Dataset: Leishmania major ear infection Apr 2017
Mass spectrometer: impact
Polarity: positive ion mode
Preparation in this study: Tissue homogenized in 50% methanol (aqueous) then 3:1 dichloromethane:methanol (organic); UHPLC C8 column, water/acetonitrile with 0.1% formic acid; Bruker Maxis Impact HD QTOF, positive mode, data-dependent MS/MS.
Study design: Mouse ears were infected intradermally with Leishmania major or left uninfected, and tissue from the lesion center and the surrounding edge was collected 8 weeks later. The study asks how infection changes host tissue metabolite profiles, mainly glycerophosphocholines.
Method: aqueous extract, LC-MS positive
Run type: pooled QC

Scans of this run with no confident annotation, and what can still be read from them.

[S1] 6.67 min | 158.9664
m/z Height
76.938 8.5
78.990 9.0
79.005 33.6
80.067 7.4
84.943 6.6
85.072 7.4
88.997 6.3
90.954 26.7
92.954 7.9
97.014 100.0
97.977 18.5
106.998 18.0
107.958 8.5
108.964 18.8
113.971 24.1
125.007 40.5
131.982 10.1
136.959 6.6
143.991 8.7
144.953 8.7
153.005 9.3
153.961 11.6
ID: Reads as inorganic or metal-containing ion. Estimated probability 0.80.

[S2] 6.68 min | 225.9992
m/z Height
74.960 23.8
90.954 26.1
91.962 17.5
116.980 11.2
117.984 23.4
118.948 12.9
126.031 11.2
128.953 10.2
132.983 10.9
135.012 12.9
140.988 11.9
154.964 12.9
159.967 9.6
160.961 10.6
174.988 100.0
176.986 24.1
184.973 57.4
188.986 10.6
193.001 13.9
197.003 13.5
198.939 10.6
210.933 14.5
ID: Tentative formulas, best first: C9H8NO2S2+ (score 0.38, explains 43%).

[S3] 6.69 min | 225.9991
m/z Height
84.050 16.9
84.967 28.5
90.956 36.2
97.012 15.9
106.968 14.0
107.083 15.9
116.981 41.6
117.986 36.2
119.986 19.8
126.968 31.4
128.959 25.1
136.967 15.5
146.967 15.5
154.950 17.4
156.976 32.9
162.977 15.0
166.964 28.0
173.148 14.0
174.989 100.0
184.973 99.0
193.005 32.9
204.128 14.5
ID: Ion formula probably C9H8NO2S2+. Some main peaks are unassigned, so the spectrum may be mixed.

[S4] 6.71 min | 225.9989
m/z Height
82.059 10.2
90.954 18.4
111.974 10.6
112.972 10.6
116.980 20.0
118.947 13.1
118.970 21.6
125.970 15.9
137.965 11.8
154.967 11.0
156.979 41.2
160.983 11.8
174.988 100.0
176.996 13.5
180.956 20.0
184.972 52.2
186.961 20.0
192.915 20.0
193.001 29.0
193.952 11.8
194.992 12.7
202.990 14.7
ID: Tentative formulas, best first: C9H8NO2S2+ (score 0.48, explains 45%).

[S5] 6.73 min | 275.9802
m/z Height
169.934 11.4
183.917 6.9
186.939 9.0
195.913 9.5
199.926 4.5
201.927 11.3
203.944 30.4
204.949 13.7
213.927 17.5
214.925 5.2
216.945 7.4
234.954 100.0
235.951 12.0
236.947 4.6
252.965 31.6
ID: Reads as inorganic or metal-containing ion. A better scan would help confirm this. Estimated probability 0.78.

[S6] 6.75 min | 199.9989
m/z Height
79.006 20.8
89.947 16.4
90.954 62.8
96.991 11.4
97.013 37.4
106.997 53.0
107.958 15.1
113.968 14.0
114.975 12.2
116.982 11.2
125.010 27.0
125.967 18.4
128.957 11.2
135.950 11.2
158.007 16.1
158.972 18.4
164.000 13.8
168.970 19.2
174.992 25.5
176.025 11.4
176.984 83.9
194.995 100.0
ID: Reads as inorganic or metal-containing ion. Estimated probability 0.80.

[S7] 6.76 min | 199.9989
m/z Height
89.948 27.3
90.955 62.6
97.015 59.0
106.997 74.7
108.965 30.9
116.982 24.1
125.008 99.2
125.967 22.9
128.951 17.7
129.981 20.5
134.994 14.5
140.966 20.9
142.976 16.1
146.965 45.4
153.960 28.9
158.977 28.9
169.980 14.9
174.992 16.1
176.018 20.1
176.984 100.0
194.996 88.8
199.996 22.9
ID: Reads as inorganic or metal-containing ion. Estimated probability 0.80.

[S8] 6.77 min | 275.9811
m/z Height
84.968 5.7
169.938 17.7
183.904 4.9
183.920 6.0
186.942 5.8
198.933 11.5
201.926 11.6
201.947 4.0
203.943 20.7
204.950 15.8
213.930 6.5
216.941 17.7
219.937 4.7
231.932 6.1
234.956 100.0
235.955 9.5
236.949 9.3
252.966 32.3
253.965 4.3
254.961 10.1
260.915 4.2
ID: Reads as inorganic or metal-containing ion. A better scan would help confirm this. Estimated probability 0.78.

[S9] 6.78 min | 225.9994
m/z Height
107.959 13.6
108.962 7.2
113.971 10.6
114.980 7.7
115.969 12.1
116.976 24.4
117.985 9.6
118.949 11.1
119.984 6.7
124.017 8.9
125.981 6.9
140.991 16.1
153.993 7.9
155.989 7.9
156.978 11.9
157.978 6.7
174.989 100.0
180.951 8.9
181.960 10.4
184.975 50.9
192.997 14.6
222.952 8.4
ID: Tentative formulas, best first: C9H8NO2S2+ (score 0.26, explains 40%).

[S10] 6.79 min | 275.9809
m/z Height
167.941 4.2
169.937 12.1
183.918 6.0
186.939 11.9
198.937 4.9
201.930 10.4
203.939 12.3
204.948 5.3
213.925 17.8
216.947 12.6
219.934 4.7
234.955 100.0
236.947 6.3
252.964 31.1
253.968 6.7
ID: Reads as inorganic or metal-containing ion. Estimated probability 0.80.

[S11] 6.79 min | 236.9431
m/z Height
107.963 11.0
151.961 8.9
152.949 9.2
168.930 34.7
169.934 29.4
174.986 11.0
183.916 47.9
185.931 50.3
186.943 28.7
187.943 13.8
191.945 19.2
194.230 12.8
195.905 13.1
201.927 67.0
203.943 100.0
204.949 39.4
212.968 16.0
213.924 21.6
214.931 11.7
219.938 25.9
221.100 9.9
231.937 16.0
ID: Reads as inorganic or metal-containing ion. Estimated probability 0.80.

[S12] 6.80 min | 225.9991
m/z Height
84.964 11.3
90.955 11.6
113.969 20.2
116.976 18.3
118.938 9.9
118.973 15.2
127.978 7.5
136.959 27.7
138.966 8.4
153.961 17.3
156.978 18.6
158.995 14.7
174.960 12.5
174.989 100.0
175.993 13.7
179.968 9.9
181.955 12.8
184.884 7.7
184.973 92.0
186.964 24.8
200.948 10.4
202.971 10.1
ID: Tentative formulas, best first: C9H8NO2S2+ (score 0.38, explains 45%).

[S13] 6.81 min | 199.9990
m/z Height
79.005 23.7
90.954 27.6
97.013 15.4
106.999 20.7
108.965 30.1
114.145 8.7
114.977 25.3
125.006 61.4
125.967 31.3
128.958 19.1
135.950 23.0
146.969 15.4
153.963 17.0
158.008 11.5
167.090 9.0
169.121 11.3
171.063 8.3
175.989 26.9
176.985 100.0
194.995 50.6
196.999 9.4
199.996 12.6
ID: Reads as inorganic or metal-containing ion. Estimated probability 0.80.

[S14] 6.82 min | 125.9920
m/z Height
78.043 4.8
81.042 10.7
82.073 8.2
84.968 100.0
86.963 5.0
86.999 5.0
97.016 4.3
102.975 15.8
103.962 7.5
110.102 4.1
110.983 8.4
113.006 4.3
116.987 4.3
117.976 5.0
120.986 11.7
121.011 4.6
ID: Reads as inorganic or metal-containing ion. A better scan would help confirm this. Estimated probability 0.78.

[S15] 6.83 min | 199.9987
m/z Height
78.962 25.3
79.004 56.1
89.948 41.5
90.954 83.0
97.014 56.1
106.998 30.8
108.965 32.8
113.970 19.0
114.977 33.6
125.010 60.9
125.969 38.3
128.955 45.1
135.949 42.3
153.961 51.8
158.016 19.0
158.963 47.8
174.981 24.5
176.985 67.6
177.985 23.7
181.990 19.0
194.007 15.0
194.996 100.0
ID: Reads as inorganic or metal-containing ion. Estimated probability 0.80.
